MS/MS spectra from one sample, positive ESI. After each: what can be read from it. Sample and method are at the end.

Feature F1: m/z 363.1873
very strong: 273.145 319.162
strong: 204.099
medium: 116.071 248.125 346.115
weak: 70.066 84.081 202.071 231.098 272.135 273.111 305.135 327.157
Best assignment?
By mass alone: 116.071 C5H10NO2+, 84.081 C5H10N+, 70.066 C4H8N+. Candidate ion formulas, none certain: C14H27N4O7+ (75% of fragment height). If right, neutral C14H26N4O7, [M+H]+. Eluted at 1.5 min.

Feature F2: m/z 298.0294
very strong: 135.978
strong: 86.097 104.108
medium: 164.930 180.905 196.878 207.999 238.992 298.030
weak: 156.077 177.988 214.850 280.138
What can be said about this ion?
Mass differences fit C6H10O5 to 135.978. Best ion formula, uncertain: C8H14KNNaO7+. Another ion of the same compound would help confirm this. Eluted at 1.4 min.

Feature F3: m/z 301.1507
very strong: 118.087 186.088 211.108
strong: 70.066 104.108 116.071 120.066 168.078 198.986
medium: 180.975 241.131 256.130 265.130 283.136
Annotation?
Mass differences fit CH3NO to 256.130, C2H4O2 to 241.131. By mass alone: 120.066 C4H10NO3+, 118.087 C5H12NO2+, 116.071 C5H10NO2+, 104.108 C5H14NO+, 70.066 C4H8N+. Candidate ion formulas, none certain: C12H21N4O5+ (81% of fragment height). If right, neutral C12H20N4O5, [M+H]+. Eluted at 1.5 min.

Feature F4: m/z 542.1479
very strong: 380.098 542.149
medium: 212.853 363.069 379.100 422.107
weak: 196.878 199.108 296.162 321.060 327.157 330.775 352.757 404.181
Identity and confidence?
Mass differences fit C6H10O5 to 380.098. Likely formula C18H33NO15 ([M+K]+, ion C18H33KNO15+). Another ion of the same compound would help confirm this. Eluted at 1.4 min.

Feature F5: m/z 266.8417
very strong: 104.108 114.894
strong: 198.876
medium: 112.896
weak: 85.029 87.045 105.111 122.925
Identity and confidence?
Likely inorganic or metal-containing ion. Eluted at 1.4 min.

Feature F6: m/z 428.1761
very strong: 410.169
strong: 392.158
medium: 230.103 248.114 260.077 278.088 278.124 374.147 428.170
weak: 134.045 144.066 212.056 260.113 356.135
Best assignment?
Mass differences fit 2 H2O to 392.158, 3 H2O to 374.147, C6H12O6 to 248.114. Likely formula C16H29NO12 ([M+H]+, ion C16H30NO12+). Eluted at 1.5 min.

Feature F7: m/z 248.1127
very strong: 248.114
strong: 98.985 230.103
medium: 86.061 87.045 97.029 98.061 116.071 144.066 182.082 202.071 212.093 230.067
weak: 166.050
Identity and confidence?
Mass differences fit H2O to 230.103, 2 H2O to 212.093, C5H8O4 to 116.071, C6H10O5 to 86.061. Best ion formula, uncertain: C10H18NO6+. Eluted at 1.5 min.

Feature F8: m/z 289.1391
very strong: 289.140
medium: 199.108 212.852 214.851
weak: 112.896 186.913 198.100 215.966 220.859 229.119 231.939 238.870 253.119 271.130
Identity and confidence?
Mass differences fit C2H4O2 to 229.119. Best ion formula, uncertain: C12H21N2O6+. Another ion of the same compound would help confirm this. Eluted at 1.4 min.

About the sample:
Source given for the study: cereal vinegar sediment (food)
Acquired on: Q Exactive HF-X
Material: cereal vinegar sediment
Extract: 80% methanol
Method: positive mode, HSS T3, Q Exactive HF-X
Title: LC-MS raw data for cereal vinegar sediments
Keywords: cereal vinegar sediment, LC-MS
Accession: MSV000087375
